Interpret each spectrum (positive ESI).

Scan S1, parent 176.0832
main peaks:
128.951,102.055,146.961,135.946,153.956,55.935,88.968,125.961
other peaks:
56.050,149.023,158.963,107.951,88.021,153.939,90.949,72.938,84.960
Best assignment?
Probably not a sample metabolite as such: calcium adduct ion, CaC5H16N2O2+. (p = 0.56). Elutes at 4.5 min.

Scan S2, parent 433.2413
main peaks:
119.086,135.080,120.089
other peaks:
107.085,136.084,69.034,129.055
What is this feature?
Small ions: 119.086 C9H11+, 107.085 C8H11+. Elutes at 4.8 min.

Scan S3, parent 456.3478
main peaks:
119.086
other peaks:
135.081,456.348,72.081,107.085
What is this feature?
Formula candidates: C29H46NO3+ (score 0.69, explains 81%); C26H50NO3S+ (score 0.10, explains 84%). If right, neutral C29H45NO3, [M+H]+. If C29H46NO3+: fragment formulas: 135.081 C9H11O+, 119.086 C9H11+, 107.085 C8H11+, 72.081 C4H10N+. Elutes at 4.8 min.

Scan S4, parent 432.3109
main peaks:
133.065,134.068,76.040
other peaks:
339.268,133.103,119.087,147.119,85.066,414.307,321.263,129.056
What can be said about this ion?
Likely Glycoursodeoxycholic acid, CC(CCC(=O)NCC(=O)O)C1CCC2C3C(O)CC4CC(O)CCC4(C)C3CCC12C or a close isomer (C26H43NO5, [M+H-H2O]+). This scan alone may not settle the call. (p = 0.87). Elutes at 4.7 min.
Ranked candidates: Glycoursodeoxycholic acid, CC(CCC(=O)NCC(=O)O)C1CCC2C3C(O)CC4CC(O)CCC4(C)C3CCC12C as [M+H-H2O]+, p=0.34; CC(CCC(=O)NCC(=O)O)C1CCC2C3CC=C4CC(O)CCC4(C)C3CCC12C as [M+H]+, p=0.08; glycodeoxycholic acid, CC(CCC(=O)NCC(=O)O)C1CCC2C3CCC4CC(O)CCC4(C)C3CC(O)C12C as [M+H-H2O]+, p=0.07; Glycohyodeoxycholic acid, CC(CCC(=O)NCC(=O)O)C1CCC2C3CC(O)C4CC(O)CCC4(C)C3CCC12C as [M+H-H2O]+, p=0.04; something else, p=0.47
Fragment ions: 76.040 C2H6NO2+; 85.066 C5H9O+; 133.065 C9H9O+; 339.268 C24H35O+ loss of C2H7NO3

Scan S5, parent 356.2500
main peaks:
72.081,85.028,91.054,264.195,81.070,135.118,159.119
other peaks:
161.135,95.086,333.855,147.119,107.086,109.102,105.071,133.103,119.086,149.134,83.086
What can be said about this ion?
Small ions: 119.086 C9H11+, 107.086 C8H11+, 105.071 C8H9+, 95.086 C7H11+, 91.054 C7H7+, 85.028 C4H5O2+, 83.086 C6H11+, 81.070 C6H9+, 72.081 C4H10N+. Elutes at 4.4 min.

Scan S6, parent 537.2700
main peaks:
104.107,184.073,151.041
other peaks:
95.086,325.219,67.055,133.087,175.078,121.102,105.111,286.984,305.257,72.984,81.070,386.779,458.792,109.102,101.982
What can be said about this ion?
Small ions: 121.102 C9H13+, 109.102 C8H13+, 104.107 C5H14NO+, 95.086 C7H11+, 81.070 C6H9+, 67.055 C5H7+. Elutes at 4.5 min.

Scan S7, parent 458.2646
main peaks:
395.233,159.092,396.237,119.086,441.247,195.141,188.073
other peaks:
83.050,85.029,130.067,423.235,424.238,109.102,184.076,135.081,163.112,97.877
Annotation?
Best ion formula, uncertain: C22H40N3O5S+. This scan alone may not settle the call. Elutes at 4.6 min.

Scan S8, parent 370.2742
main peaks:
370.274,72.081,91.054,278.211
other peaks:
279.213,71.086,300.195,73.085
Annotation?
Tentatively CCC(C)(C)c1ccc(OCCOCC[N+](C)(C)Cc2ccccc2)cc1 (C24H36NO2, [M]+). (p = 0.63). Elutes at 4.5 min.
Ranked candidates for C24H36NO2 [M]+: CCC(C)(C)c1ccc(OCCOCC[N+](C)(C)Cc2ccccc2)cc1, p=0.63; something else, p=0.37
Fragment ions: 71.086 C5H11+; 72.081 C4H10N+; 91.054 C7H7+; 278.211 C17H28NO2+ loss of C7H8; 300.195 C19H26NO2+ loss of C5H10; 370.274 precursor

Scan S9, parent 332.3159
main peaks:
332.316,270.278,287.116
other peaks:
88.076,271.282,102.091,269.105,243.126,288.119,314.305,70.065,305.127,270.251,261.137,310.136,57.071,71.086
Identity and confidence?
Best ion formula, uncertain: C19H42NO3+. (p = 0.86). Elutes at 4.4 min.
Fragment ions: 57.071 C4H9+; 70.065 C4H8N+; 71.086 C5H11+; 88.076 C4H10NO+; 102.091 C5H12NO+; 270.278 C17H36NO+ loss of C2H6O2; 314.305 C19H40NO2+ loss of H2O; 332.316 precursor

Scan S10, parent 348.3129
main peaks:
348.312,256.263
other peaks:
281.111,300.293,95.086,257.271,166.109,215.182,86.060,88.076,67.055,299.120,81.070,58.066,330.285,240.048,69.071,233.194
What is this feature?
Formula candidates: C19H42NO4+ (score 0.14, explains 57%). Small ions: 95.086 C7H11+, 88.076 C4H10NO+, 86.060 C4H8NO+, 81.070 C6H9+, 69.071 C5H9+, 67.055 C5H7+, 58.066 C3H8N+. Elutes at 4.5 min.

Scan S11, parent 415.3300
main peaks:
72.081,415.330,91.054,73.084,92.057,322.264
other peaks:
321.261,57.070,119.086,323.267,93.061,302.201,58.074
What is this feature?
Small ions: 119.086 C9H11+, 91.054 C7H7+, 72.081 C4H10N+, 57.070 C4H9+. Elutes at 5.0 min.

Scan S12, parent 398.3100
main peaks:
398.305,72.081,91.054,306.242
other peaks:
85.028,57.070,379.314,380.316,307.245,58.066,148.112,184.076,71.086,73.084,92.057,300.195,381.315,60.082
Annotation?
Small ions: 148.112 C10H14N+, 91.054 C7H7+, 85.028 C4H5O2+, 72.081 C4H10N+, 58.066 C3H8N+, 57.070 C4H9+. Elutes at 5.0 min.

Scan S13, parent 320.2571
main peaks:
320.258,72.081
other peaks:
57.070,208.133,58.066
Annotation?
Ion C20H34NO2+, likely [M+H]+ of C20H33NO2; structure open. (p = 0.81). Elutes at 4.9 min.
Fragment ions: 57.070 C4H9+; 58.066 C3H8N+; 72.081 C4H10N+; 208.133 C12H18NO2+; 320.258 precursor

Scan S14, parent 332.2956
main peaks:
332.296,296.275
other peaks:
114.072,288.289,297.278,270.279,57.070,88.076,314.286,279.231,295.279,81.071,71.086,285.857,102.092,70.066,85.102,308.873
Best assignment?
Neutral losses: 2 H2O to 296.275. Small ions: 102.092 C5H12NO+, 88.076 C4H10NO+, 85.102 C6H13+, 81.071 C6H9+, 71.086 C5H11+, 70.066 C4H8N+, 57.070 C4H9+. Elutes at 4.4 min.

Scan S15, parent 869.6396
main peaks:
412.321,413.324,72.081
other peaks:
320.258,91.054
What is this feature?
Small ions: 91.054 C7H7+, 72.081 C4H10N+. Elutes at 4.9 min.

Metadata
Organism: Homo sapiens
Mass spectrometer: Q Exactive
Preparation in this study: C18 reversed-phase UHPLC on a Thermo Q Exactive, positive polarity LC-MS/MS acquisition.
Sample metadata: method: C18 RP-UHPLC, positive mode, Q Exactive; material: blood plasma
Project: ONR HumanStudy
Accession: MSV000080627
